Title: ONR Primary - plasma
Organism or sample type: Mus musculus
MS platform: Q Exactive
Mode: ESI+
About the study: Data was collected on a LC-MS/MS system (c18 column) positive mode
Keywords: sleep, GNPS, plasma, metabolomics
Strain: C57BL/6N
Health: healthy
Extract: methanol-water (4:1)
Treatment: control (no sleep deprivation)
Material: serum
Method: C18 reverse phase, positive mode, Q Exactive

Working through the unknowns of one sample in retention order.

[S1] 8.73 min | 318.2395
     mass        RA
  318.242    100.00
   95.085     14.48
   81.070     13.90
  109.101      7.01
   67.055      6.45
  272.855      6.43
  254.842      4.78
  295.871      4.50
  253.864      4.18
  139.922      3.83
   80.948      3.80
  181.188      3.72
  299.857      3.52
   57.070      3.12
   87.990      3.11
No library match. Formula: undetermined. Low-mass fragments fit 109.101 C8H13+, 95.085 C7H11+, 81.070 C6H9+, 67.055 C5H7+, 57.070 C4H9+.

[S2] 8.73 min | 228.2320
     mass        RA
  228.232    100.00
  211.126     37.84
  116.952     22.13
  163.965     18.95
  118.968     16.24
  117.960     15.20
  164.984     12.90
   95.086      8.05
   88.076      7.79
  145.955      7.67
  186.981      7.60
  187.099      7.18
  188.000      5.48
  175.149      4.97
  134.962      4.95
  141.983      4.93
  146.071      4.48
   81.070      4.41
The ion is C14H30NO+. Possibly formed in the source.

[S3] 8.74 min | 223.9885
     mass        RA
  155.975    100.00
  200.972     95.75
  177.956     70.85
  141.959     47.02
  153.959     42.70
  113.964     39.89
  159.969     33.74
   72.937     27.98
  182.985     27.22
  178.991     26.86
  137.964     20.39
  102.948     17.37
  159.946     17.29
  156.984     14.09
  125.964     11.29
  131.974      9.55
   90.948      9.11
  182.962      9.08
Likely inorganic or metal-containing ion.

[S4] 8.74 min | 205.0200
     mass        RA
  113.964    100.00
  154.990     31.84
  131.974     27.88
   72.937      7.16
Likely inorganic or metal-containing ion.

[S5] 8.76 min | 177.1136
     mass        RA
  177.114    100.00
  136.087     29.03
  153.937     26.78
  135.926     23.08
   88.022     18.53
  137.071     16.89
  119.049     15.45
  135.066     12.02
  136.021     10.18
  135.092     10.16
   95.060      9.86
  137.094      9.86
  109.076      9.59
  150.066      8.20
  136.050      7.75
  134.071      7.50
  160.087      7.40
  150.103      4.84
Best ion formula, uncertain: C9H13N4+. A better scan would help confirm this.

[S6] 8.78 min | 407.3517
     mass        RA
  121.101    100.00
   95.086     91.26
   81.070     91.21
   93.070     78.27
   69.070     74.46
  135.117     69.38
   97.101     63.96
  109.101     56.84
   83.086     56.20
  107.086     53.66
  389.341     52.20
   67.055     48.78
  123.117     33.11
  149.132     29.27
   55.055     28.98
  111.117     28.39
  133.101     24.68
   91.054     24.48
The ion is C26H47O3+.
Fragment ions: 389.341 C26H45O2+ (loss of H2O); 149.132 C11H17+; 135.117 C10H15+; 133.101 C10H13+; 123.117 C9H15+; 121.101 C9H13+; 111.117 C8H15+; 109.101 C8H13+; 107.086 C8H11+; 97.101 C7H13+; 95.086 C7H11+; 93.070 C7H9+; 91.054 C7H7+; 83.086 C6H11+; 81.070 C6H9+; 69.070 C5H9+; 67.055 C5H7+; 55.055 C4H7+

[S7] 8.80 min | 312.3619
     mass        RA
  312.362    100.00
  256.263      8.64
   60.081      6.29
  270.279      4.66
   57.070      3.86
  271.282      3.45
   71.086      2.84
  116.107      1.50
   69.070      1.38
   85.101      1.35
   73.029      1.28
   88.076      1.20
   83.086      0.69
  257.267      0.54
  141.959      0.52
Best ion formula, uncertain: C21H46N+.

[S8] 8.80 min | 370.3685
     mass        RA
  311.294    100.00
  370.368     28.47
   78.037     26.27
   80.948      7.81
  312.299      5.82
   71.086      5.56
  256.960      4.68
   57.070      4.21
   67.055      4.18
Tentatively Choline stearate, CCCCCCCCCCCCCCCCCC(=O)OCC[N+](C)(C)C or a related isomer (C23H48NO2, [M]+). Likely class: Organonitrogen compounds.
Fragment ions: 370.368 C23H48NO2+ precursor; 311.294 C20H39O2+ (loss of C3H9N); 71.086 C5H11+; 67.055 C5H7+; 57.070 C4H9+
Candidates for C23H48NO2 [M]+, with the chance of each: Choline stearate, CCCCCCCCCCCCCCCCCC(=O)OCC[N+](C)(C)C 0.45; something else 0.55

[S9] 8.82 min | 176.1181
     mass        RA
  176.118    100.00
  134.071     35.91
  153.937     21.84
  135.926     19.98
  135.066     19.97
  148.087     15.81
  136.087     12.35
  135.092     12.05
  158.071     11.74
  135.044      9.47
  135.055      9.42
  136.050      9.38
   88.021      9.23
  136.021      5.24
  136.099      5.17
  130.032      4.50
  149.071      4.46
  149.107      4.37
Best ion formula, uncertain: C10H14N3+.

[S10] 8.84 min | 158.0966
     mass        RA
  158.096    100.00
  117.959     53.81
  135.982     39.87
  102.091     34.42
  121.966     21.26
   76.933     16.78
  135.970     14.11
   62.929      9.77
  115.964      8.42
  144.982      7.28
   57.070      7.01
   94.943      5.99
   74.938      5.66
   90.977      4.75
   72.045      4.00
Likely inorganic or metal-containing ion. A better scan would help confirm this.

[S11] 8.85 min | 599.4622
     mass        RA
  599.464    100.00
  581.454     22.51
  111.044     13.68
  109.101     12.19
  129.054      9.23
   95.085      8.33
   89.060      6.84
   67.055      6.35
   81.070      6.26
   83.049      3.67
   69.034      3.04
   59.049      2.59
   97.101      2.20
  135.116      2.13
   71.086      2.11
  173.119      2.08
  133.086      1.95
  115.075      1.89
Best ion formula, uncertain: C36H64NaO5+. This ion alone may not settle the call.
Fragment ions: 599.464 C36H64NaO5+ precursor; 581.454 C36H62NaO4+ (loss of H2O); 135.116 C10H15+; 129.054 C6H9O3+; 115.075 C6H11O2+; 111.044 C6H7O2+; 109.101 C8H13+; 97.101 C7H13+; 95.085 C7H11+; 83.049 C5H7O+; 81.070 C6H9+; 71.086 C5H11+; 69.034 C4H5O+; 67.055 C5H7+; 59.049 C3H7O+

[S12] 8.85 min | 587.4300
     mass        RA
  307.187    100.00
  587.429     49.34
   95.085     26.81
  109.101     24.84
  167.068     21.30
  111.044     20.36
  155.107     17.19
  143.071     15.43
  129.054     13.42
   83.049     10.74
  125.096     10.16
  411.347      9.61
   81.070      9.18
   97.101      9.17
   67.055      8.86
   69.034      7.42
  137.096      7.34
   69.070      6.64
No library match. Formula: undetermined. Low-mass fragments fit 155.107 C9H15O2+, 143.071 C7H11O3+, 137.096 C9H13O+, 129.054 C6H9O3+, 125.096 C8H13O+, 111.044 C6H7O2+, 109.101 C8H13+, 97.101 C7H13+, 95.085 C7H11+, 83.049 C5H7O+, 81.070 C6H9+, 69.070 C5H9+, 69.034 C4H5O+, 67.055 C5H7+.

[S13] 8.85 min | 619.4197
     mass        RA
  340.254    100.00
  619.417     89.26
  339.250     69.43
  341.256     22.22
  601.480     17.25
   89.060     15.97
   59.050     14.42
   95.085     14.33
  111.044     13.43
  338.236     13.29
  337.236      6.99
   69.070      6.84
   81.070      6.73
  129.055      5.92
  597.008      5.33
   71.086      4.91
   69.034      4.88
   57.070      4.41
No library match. Formula: undetermined. Low-mass fragments fit 129.055 C6H9O3+, 111.044 C6H7O2+, 95.085 C7H11+, 89.060 C4H9O2+, 81.070 C6H9+, 69.070 C5H9+, 59.050 C3H7O+.

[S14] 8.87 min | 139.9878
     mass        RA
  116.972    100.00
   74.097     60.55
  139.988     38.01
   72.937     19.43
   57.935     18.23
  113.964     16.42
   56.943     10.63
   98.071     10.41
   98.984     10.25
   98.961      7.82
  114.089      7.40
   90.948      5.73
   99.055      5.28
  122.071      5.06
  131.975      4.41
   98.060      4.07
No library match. Formula: undetermined.

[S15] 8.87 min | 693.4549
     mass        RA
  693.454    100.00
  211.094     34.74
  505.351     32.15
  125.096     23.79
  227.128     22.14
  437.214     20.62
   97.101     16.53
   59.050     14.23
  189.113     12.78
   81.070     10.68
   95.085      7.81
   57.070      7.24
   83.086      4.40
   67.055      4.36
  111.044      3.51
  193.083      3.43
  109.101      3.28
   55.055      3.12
Best ion formula, uncertain: C37H66NaO10+.
Fragment ions: 693.454 C37H66NaO10+ precursor; 437.214 C21H34NaO8+; 227.128 C12H19O4+; 211.094 C9H16NaO4+; 193.083 C9H14NaO3+; 189.113 C9H17O4+; 125.096 C8H13O+; 111.044 C6H7O2+; 109.101 C8H13+; 97.101 C7H13+; 95.085 C7H11+; 83.086 C6H11+; 81.070 C6H9+; 67.055 C5H7+; 59.050 C3H7O+; 57.070 C4H9+; 55.055 C4H7+
